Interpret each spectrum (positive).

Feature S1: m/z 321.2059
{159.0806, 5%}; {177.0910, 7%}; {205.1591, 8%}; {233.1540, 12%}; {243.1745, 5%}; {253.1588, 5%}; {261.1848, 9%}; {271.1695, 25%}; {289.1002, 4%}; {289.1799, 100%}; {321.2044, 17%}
Ion C19H29O4+, likely [M+H]+ of C19H28O4; structure open. Elutes at 19.6 min.
Fragment ions: m/z 159.0806 C11H11O+ loss of C8H18O3; m/z 177.0910 C11H13O2+ loss of C8H16O2; m/z 205.1591 C14H21O+ loss of C5H8O3; m/z 233.1540 C15H21O2+ loss of C4H8O2; m/z 243.1745 C17H23O+ loss of C2H6O3; m/z 253.1588 C18H21O+ loss of CH8O3; m/z 261.1848 C17H25O2+ loss of C2H4O2; m/z 271.1695 C18H23O2+ loss of CH6O2; m/z 289.1799 C18H25O3+ loss of CH4O; m/z 321.2044 C19H29O4+ (precursor)

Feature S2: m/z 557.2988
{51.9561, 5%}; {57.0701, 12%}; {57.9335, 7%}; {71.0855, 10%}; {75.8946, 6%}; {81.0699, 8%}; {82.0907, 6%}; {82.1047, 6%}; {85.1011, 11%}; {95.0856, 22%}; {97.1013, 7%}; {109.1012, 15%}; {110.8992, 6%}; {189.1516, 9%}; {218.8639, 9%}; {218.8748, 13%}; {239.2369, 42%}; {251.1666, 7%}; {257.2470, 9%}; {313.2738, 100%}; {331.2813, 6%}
A weak lead: SQMG 16:0, C25H48O11S, [M+H]+. Elutes at 19.8 min.
Fragment ions: m/z 57.0701 C4H9+; m/z 71.0855 C5H11+; m/z 81.0699 C6H9+; m/z 85.1011 C6H13+; m/z 95.0856 C7H11+; m/z 97.1013 C7H13+; m/z 109.1012 C8H13+; m/z 239.2369 C16H31O+; m/z 257.2470 C16H33O2+; m/z 313.2738 C19H37O3+

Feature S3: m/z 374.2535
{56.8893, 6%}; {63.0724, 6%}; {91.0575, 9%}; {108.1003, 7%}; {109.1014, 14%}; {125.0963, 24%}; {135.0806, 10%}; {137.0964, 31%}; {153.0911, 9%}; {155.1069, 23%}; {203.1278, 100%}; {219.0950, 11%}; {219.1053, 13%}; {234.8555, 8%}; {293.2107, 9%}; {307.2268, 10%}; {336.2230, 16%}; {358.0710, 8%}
Ion C19H36NO6+, likely [M+NH4]+ of C19H32O6; structure open. Elutes at 19.8 min.
Fragment ions: m/z 109.1014 C8H13+; m/z 125.0963 C8H13O+; m/z 135.0806 C9H11O+; m/z 137.0964 C9H13O+; m/z 153.0911 C9H13O2+; m/z 155.1069 C9H15O2+; m/z 203.1278 C10H19O4+ loss of C9H17NO2; m/z 293.2107 C18H29O3+ loss of CH7NO3

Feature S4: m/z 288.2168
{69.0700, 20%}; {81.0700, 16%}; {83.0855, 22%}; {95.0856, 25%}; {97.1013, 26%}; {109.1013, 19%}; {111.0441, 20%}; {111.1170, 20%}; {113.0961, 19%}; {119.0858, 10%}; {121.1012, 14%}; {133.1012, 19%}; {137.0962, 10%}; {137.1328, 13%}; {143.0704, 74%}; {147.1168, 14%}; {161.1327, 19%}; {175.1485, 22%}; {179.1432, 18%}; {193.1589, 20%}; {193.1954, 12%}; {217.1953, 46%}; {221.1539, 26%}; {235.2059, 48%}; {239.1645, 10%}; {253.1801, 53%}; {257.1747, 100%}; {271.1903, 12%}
Ion C15H30NO4+, likely [M+NH4]+ of C15H26O4; structure open. Elutes at 19.9 min.
Fragment ions: m/z 69.0700 C5H9+; m/z 81.0700 C6H9+; m/z 83.0855 C6H11+; m/z 95.0856 C7H11+ loss of C8H19NO4; m/z 97.1013 C7H13+ loss of C8H17NO4; m/z 109.1013 C8H13+ loss of C7H17NO4; m/z 111.0441 C6H7O2+ loss of C9H23NO2; m/z 111.1170 C8H15+ loss of C7H15NO4; m/z 113.0961 C7H13O+ loss of C8H17NO3; m/z 119.0858 C9H11+ loss of C6H19NO4; m/z 133.1012 C10H13+ loss of C5H17NO4; m/z 137.0962 C9H13O+ loss of C6H17NO3; m/z 137.1328 C10H17+ loss of C5H13NO4; m/z 143.0704 C7H11O3+ loss of C8H19NO; m/z 147.1168 C11H15+ loss of C4H15NO4; m/z 161.1327 C12H17+ loss of C3H13NO4; m/z 175.1485 C13H19+ loss of C2H11NO4; m/z 179.1432 C12H19O+ loss of C3H11NO3; m/z 193.1589 C13H21O+ loss of C2H9NO3; m/z 193.1954 C14H25+ loss of CH5NO4; m/z 221.1539 C14H21O2+ loss of CH9NO2; m/z 239.1645 C14H23O3+ loss of CH7NO; m/z 253.1801 C15H25O3+ loss of H2O + NH3; m/z 257.1747 C14H25O4+ loss of CH5N; m/z 271.1903 C15H27O4+ loss of NH3

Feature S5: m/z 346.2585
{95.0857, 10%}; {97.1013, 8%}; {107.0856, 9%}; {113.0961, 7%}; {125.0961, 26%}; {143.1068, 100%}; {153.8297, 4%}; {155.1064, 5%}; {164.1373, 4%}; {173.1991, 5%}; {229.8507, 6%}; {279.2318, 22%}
Ion C18H36NO5+, likely [M+NH4]+ of C18H32O5; structure open. Elutes at 20.2 min.
Fragment ions: m/z 95.0857 C7H11+; m/z 97.1013 C7H13+; m/z 107.0856 C8H11+; m/z 113.0961 C7H13O+; m/z 125.0961 C8H13O+; m/z 143.1068 C8H15O2+; m/z 155.1064 C9H15O2+ loss of C9H21NO3

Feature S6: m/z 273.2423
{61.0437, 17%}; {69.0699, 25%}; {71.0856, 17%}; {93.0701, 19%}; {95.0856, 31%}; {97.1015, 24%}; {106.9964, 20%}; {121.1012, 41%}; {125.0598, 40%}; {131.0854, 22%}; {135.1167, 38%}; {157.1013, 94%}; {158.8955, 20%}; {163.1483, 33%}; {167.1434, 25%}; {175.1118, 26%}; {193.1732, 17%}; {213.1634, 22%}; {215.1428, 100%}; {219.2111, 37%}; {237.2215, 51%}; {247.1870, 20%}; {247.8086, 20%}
Ion C16H33O3+, likely [M+H]+ of C16H32O3; structure open. Elutes at 20.3 min.

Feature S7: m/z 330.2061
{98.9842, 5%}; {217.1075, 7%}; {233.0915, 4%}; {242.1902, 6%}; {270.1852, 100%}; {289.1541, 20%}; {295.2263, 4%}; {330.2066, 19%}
Tentative composition C20H28NO3+. This ion alone may not settle the call. Elutes at 20.6 min.
Fragment ions: m/z 242.1902 C17H24N+ loss of C3H4O3; m/z 270.1852 C18H24NO+ loss of C2H4O2; m/z 330.2066 C20H28NO3+ (precursor)

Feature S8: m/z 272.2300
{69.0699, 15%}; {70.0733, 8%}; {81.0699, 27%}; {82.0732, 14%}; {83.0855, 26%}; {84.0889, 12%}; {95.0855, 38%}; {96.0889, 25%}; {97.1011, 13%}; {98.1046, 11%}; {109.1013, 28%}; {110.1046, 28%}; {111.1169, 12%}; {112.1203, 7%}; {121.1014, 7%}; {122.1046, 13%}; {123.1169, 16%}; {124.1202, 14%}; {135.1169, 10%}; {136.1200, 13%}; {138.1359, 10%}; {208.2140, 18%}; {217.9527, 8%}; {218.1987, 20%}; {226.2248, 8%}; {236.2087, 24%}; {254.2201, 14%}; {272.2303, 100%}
Tentative composition C16H31O3+. What was isolated is the M+1 isotope of that ion. Elutes at 20.8 min.

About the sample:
Source given for the study: environmental samples
This injection: material: algae extract; extract: PPL solid-phase extraction; method: laboratory 24
Title: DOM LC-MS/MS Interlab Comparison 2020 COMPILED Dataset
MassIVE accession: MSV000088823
